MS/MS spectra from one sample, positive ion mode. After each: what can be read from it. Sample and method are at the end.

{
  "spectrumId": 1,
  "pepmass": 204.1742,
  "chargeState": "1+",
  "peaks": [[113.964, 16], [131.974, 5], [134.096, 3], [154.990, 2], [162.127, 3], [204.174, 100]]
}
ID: Best ion formula, uncertain: C14H22N+. A better scan would help confirm this. Eluted at 3.7 min.

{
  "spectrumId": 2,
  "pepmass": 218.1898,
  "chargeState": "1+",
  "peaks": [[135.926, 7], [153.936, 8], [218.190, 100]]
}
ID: Best ion formula, uncertain: C15H24N+. Eluted at 3.7 min.

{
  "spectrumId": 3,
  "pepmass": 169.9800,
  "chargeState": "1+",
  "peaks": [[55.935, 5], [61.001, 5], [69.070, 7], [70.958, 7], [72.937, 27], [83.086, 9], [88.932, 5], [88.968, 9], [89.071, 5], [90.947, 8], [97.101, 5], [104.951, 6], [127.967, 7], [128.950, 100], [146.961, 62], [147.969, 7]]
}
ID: Likely inorganic or metal-containing ion. Confidence 0.80. Eluted at 3.7 min.

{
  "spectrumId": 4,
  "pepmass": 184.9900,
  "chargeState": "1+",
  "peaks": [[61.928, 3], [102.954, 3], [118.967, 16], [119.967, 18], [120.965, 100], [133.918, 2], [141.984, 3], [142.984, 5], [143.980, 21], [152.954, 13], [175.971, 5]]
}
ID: Likely inorganic or metal-containing ion. Confidence 0.80. Eluted at 3.8 min.

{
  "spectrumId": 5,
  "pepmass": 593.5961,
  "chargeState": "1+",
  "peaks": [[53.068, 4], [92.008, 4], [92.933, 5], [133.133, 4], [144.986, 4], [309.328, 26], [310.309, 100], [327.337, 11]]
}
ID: Best ion formula, uncertain: C38H77N2O2+. The call may need more than this one scan. Eluted at 3.8 min.

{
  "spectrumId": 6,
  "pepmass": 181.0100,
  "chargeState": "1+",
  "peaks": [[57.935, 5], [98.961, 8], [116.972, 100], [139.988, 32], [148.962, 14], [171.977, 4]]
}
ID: Likely inorganic or metal-containing ion. Confidence 0.80. Eluted at 3.8 min.

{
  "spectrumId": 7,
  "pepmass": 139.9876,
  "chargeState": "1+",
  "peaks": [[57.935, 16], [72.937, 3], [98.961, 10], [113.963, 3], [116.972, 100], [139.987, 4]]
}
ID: Likely inorganic or metal-containing ion. Confidence 0.80. Eluted at 3.9 min.

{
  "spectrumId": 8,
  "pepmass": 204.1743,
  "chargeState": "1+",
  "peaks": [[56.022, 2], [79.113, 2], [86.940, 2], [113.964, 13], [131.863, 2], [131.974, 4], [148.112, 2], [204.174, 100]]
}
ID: Composition C14H22N+; not identified further. A better scan would help confirm this. Eluted at 3.9 min.

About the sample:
Instrument: Q Exactive
Method: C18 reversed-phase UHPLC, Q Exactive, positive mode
Run type: blank
Project: SEED - Rat Cecum
Accession: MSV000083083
